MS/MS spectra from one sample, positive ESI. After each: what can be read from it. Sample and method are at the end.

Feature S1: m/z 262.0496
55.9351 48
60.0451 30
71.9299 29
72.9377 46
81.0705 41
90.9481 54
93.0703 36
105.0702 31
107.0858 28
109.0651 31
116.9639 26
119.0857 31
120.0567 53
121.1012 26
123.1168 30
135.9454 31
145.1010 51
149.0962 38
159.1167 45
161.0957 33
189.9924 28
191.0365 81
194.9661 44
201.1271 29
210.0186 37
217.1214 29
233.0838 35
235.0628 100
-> Reads as iron adduct ion (FeC9H18O5+). Confidence 0.71. Observed at 163 s.

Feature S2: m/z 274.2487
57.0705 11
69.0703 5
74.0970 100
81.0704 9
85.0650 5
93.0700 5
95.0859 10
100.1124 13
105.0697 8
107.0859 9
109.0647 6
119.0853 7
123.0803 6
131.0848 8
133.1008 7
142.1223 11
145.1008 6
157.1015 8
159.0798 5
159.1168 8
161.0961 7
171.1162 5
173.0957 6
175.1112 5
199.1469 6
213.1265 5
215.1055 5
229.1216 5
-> Fragments with one fitting formula: 100.1124 C6H14N+, 85.0650 C5H9O+, 74.0970 C4H12N+. Ranked ion formulas (unconfirmed): C14H32N3O2+ 0.32. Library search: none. Observed at 165 s.

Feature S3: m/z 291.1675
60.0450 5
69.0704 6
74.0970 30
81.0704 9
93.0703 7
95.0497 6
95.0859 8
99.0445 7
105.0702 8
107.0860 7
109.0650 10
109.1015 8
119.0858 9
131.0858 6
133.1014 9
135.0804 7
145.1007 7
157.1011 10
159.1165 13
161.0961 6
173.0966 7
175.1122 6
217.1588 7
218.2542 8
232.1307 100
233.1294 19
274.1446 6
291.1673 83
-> Fragments with one fitting formula: 135.0804 C9H11O+, 119.0858 C9H11+, 109.1015 C8H13+, 109.0650 C7H9O+, 107.0860 C8H11+, 105.0702 C8H9+, 99.0445 C5H7O2+, 95.0859 C7H11+, 95.0497 C6H7O+, 93.0703 C7H9+, 81.0704 C6H9+, 74.0970 C4H12N+, 69.0704 C5H9+. No confident formula. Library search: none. Observed at 165 s.

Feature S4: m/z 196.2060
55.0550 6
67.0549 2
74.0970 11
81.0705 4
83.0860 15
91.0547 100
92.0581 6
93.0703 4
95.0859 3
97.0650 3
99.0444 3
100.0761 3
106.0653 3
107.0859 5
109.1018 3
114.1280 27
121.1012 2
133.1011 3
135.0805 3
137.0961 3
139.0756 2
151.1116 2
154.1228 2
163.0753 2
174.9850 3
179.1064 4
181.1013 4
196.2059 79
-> Ion formula probably C13H26N+. Observed at 166 s.

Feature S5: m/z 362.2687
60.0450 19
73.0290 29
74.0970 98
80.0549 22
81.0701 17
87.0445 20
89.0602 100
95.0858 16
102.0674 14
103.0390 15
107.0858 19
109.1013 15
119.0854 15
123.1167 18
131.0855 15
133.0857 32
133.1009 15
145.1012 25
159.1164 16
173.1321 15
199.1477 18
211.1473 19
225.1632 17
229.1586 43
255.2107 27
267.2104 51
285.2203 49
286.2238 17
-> The ion is C22H36NO3+. This scan alone may not settle the call. Confidence 0.96. Observed at 166 s.
Assigned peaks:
  73.0290 C3H5O2+
  81.0701 C6H9+
  87.0445 C4H7O2+
  95.0858 C7H11+
  103.0390 C4H7O3+
  107.0858 C8H11+
  109.1013 C8H13+
  119.0854 C9H11+
  123.1167 C9H15+
  173.1321 C13H17+
  199.1477 C15H19+
  229.1586 C16H21O+
  255.2107 C19H27+
  267.2104 C20H27+

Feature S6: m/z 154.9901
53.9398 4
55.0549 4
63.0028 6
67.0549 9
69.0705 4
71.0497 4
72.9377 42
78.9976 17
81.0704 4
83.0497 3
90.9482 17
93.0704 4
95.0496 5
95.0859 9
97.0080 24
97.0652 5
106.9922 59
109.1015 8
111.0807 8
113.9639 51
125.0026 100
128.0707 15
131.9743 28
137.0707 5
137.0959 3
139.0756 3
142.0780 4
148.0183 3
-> Reads as iron adduct ion (FeC4H7N2O+). Confidence 0.90. Observed at 168 s.

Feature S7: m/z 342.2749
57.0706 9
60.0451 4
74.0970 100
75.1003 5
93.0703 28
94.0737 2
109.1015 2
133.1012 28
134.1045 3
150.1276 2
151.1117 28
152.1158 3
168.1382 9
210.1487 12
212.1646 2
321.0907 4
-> Ranked ion formulas (unconfirmed): C18H36N3O3+ 0.60. The first would be C18H35N3O3 as [M+H]+. Under C18H36N3O3+: fragment formulas: 210.1487 C12H20NO2+, 168.1382 C10H18NO+, 151.1117 C10H15O+, 93.0703 C7H9+, 74.0970 C4H12N+, 57.0706 C4H9+. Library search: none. Observed at 169 s.

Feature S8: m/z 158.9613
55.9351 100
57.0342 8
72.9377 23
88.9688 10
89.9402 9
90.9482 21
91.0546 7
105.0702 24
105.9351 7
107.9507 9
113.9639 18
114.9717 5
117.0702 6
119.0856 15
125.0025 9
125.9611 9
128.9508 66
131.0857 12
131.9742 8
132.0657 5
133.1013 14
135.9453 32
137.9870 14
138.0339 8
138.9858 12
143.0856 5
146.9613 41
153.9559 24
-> Likely inorganic or metal-containing ion. Confidence 0.80. Observed at 170 s.

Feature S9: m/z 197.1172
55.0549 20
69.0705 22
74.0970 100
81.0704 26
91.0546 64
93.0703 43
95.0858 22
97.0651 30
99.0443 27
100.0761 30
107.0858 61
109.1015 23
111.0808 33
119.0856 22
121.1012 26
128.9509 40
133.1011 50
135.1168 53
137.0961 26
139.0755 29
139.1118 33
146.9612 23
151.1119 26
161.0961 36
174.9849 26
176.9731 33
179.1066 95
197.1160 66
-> The ion is C11H17O3+. Confidence 1.00. Observed at 171 s.
Assigned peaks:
  55.0549 C4H7+
  69.0705 C5H9+
  81.0704 C6H9+
  91.0546 C7H7+
  93.0703 C7H9+
  95.0858 C7H11+
  97.0651 C6H9O+
  99.0443 C5H7O2+
  107.0858 C8H11+
  109.1015 C8H13+
  111.0808 C7H11O+
  119.0856 C9H11+
  135.1168 C10H15+
  137.0961 C9H13O+
  139.0755 C8H11O2+
  139.1118 C9H15O+
  151.1119 C10H15O+
  161.0961 C11H13O+
  179.1066 C11H15O2+
  197.1160 C11H17O3+ precursor

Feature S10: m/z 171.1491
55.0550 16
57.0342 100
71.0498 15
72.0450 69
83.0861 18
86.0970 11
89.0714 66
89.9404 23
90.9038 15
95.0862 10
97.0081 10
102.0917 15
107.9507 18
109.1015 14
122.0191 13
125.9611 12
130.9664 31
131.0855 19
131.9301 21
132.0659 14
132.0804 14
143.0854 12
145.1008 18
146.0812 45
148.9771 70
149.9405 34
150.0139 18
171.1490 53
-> Likely formula C9H18N2O ([M+H]+, ion C9H19N2O+). Observed at 172 s.

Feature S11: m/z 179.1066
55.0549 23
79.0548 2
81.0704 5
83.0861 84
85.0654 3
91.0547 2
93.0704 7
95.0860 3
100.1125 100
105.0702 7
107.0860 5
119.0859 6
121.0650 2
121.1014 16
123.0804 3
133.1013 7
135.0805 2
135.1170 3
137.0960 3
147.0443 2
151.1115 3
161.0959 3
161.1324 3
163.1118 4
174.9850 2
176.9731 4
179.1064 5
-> The ion is C11H15O2+. Confidence 0.99. Observed at 172 s.
Assigned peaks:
  55.0549 C4H7+
  81.0704 C6H9+
  83.0861 C6H11+
  93.0704 C7H9+
  105.0702 C8H9+
  107.0860 C8H11+
  119.0859 C9H11+
  179.1064 C11H15O2+ precursor

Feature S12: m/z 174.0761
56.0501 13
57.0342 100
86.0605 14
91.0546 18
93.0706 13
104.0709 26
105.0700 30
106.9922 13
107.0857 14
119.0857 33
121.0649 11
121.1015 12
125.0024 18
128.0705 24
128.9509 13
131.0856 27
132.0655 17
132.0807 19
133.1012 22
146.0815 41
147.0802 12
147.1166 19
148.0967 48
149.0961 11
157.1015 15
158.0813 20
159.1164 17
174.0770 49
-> The ion is C7H12NO4+. Observed at 172 s.

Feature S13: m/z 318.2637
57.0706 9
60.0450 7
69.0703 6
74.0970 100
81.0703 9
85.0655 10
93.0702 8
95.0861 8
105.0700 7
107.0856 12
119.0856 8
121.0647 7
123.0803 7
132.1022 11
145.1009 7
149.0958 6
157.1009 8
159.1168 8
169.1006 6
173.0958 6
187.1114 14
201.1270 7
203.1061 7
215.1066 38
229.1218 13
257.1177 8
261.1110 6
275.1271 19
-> Fragments with one fitting formula: 132.1022 C6H14NO2+, 107.0856 C8H11+, 105.0700 C8H9+, 95.0861 C7H11+, 93.0702 C7H9+, 81.0703 C6H9+, 69.0703 C5H9+. No confident formula. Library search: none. Observed at 174 s.

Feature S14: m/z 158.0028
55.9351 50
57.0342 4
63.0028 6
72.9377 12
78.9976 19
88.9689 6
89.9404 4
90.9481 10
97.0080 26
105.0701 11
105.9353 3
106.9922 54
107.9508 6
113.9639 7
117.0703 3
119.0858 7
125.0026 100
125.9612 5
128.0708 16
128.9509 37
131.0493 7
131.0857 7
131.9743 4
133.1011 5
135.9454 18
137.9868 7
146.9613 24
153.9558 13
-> No confident formula. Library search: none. Observed at 174 s.

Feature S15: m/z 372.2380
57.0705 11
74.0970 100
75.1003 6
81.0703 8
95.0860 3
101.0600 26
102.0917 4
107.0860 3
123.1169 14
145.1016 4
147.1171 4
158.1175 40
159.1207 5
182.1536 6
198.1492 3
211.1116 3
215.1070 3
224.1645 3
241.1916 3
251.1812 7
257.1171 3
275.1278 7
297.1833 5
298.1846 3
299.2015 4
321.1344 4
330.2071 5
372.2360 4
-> Ion formula probably C19H34NO6+. This scan alone may not settle the call. Confidence 0.71. Observed at 175 s.
Assigned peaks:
  57.0705 C4H9+
  74.0970 C4H12N+
  81.0703 C6H9+
  101.0600 C5H9O2+
  123.1169 C9H15+
  158.1175 C8H16NO2+
  182.1536 C11H20NO+
  372.2360 C19H34NO6+ precursor

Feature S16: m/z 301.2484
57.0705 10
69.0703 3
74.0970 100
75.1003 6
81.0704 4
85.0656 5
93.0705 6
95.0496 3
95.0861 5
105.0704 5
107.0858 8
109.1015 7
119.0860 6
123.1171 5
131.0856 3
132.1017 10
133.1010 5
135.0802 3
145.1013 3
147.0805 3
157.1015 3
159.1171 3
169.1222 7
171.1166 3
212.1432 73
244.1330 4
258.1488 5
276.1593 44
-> Fragments with one fitting formula: 169.1222 C10H17O2+, 132.1017 C6H14NO2+, 123.1171 C9H15+, 109.1015 C8H13+, 95.0861 C7H11+, 74.0970 C4H12N+. No confident formula. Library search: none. Observed at 176 s.

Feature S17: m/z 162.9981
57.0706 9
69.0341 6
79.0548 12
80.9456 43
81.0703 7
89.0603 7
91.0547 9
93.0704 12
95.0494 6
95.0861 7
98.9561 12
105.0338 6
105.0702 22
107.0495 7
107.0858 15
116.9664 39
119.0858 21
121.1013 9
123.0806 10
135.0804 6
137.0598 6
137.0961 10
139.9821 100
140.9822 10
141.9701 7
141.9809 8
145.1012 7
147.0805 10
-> Likely inorganic or metal-containing ion. This scan alone may not settle the call. Confidence 0.78. Observed at 177 s.

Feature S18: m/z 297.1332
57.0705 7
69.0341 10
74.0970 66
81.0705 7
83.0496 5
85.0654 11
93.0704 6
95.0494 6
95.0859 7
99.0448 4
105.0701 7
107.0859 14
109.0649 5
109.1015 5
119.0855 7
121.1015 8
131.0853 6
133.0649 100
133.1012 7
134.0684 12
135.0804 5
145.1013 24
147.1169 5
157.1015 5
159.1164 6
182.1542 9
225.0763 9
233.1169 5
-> Likely formula C15H20O6 ([M+H]+, ion C15H21O6+). Confidence 0.80. Observed at 177 s.
Assigned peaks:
  57.0705 C4H9+
  69.0341 C4H5O+
  81.0705 C6H9+
  83.0496 C5H7O+
  85.0654 C5H9O+
  93.0704 C7H9+
  95.0494 C6H7O+
  95.0859 C7H11+
  99.0448 C5H7O2+
  105.0701 C8H9+
  107.0859 C8H11+
  109.0649 C7H9O+
  109.1015 C8H13+
  119.0855 C9H11+
  133.0649 C9H9O+
  135.0804 C9H11O+
  157.1015 C12H13+
  225.0763 C11H13O5+
  233.1169 C14H17O3+

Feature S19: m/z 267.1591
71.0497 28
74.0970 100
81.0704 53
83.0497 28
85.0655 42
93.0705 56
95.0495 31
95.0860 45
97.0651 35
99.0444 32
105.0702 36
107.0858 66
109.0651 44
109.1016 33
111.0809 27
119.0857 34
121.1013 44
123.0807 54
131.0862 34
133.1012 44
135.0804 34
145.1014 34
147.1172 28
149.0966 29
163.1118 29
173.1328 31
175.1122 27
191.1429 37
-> The ion is C15H23O4+. Confidence 0.99. Observed at 178 s.
Assigned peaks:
  71.0497 C4H7O+
  81.0704 C6H9+
  83.0497 C5H7O+
  85.0655 C5H9O+
  93.0705 C7H9+
  95.0495 C6H7O+
  95.0860 C7H11+
  97.0651 C6H9O+
  99.0444 C5H7O2+
  105.0702 C8H9+
  107.0858 C8H11+
  109.0651 C7H9O+
  109.1016 C8H13+
  111.0809 C7H11O+
  119.0857 C9H11+
  123.0807 C8H11O+
  135.0804 C9H11O+
  149.0966 C10H13O+
  163.1118 C11H15O+
  173.1328 C13H17+
  175.1122 C12H15O+
  191.1429 C13H19O+

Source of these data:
Source given for the study: environmental samples
Acquired on: Q Exactive HF
Preparation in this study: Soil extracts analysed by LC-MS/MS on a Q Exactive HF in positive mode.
Material: forest soil
Setting: forest
Method: positive mode LC-MS/MS, Q Exactive HF
Dataset: Tuebingen Forest Soil Meta-Metabolome
